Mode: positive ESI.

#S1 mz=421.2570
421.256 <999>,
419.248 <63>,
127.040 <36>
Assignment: Ion formula probably C22H38NaO6+. Another ion of the same compound would help confirm this. RT = 364 s

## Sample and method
Source: Homo sapiens
Instrument: maXis
Preparation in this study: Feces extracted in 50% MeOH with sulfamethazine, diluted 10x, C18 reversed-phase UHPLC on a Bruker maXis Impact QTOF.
This injection: clinical group: HIV infection with opioid and methamphetamine addiction; method: C18 RP-UHPLC, Bruker maXis Impact; treatment: with buffer; extract: 50% methanol; material: feces
Project: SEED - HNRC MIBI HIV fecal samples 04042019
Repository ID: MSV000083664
